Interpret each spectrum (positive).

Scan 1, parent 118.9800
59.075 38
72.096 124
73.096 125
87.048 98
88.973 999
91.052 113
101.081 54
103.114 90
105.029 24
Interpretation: Reads as inorganic or metal-containing ion. This scan alone may not settle the call. tR 8.3 min.

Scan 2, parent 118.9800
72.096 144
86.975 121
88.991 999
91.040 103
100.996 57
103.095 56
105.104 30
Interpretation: Reads as inorganic or metal-containing ion. This scan alone may not settle the call. tR 8.3 min.

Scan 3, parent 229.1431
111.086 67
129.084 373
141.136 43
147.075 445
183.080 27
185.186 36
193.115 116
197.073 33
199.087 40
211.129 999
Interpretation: Ion formula probably C12H21O4+. This scan alone may not settle the call. tR 8.3 min.

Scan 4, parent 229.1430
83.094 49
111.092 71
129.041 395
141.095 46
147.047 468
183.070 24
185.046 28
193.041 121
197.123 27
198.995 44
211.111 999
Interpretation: Ion formula probably C12H21O4+. This scan alone may not settle the call. Much of the strong signal is not assigned to this ion. tR 8.3 min.

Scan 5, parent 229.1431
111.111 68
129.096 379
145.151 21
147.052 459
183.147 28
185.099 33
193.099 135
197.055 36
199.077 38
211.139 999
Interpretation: Ion formula C12H21O4+; adduct and structure open. This scan alone may not settle the call. Much of the strong signal is not assigned to this ion. tR 8.3 min.

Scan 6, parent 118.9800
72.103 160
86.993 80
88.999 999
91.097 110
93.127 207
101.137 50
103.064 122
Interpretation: Reads as inorganic or metal-containing ion. This scan alone may not settle the call. tR 8.3 min.

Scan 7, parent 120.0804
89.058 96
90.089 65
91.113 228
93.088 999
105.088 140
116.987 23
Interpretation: Ion formula probably C8H10N+. This scan alone may not settle the call. Much of the strong signal is not assigned to this ion. tR 8.3 min.

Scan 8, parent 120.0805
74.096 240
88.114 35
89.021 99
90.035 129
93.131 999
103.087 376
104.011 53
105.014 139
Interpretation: Ion formula probably C8H10N+. This scan alone may not settle the call. Much of the strong signal is not assigned to this ion. tR 8.3 min.

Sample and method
Species: Homo sapiens
Acquired on: LTQ Orbitrap Velos (Thermo Scientific)
Sample metadata: material: maternal plasma
Project: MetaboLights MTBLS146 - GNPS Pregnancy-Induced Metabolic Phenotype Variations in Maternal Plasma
Tags: Homo sapiens
MassIVE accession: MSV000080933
